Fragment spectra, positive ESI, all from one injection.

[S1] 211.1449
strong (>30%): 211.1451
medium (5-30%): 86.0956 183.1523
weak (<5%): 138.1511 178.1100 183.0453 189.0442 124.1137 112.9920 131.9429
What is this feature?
Best ion formula, uncertain: C11H19N2O2+. RT = 5.5 min

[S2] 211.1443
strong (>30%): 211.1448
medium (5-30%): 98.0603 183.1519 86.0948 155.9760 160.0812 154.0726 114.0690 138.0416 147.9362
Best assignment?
C11H19N2O2+; most likely C11H18N2O2 as [M+H]+. No structure assigned. RT = 5.5 min

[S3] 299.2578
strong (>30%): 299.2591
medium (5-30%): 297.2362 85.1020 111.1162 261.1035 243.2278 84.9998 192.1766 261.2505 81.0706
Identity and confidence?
C18H35O3+; most likely C18H34O3 as [M+H]+. No structure assigned. RT = 5.6 min

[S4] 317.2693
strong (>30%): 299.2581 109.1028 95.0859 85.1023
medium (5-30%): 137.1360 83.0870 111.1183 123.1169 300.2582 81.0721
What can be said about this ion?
Best ion formula, uncertain: C18H37O4+. This ion alone may not settle the call. RT = 5.6 min

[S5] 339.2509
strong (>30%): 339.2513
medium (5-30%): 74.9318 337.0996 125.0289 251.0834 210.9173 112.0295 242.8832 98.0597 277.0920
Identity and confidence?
Composition C18H36NaO4+; not identified further. This ion alone may not settle the call. RT = 5.6 min

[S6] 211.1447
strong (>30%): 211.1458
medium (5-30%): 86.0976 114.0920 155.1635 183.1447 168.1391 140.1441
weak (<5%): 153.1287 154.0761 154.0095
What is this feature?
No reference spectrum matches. No formula scored well. Mass differences fit HNCO to 168.1391. By mass alone: 168.1391 C10H18NO+, 140.1441 C9H18N+, 114.0920 C6H12NO+. RT = 5.6 min

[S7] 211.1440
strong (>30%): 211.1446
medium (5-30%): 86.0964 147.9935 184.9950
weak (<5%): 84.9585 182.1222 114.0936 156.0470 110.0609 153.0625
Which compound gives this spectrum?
C11H19N2O2+; most likely C11H18N2O2 as [M+H]+. No structure assigned. RT = 5.7 min

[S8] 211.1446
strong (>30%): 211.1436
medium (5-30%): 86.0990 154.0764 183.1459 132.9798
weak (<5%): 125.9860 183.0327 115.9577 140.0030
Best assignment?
C11H19N2O2+; most likely C11H18N2O2 as [M+H]+. No structure assigned. RT = 5.7 min

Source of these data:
Study organism: Homo sapiens
Acquired on: maXis
Sample: setting: anaerobic; extract: SPE, 100% methanol elution; strain: Prevotella buccae D17; method: C18 reverse phase, positive ESI, maXis Impact HD; medium: reinforced clostridial medium; material: culture supernatant
Dataset: HMP cultures full set
Keywords: bacteria, cultures, gut
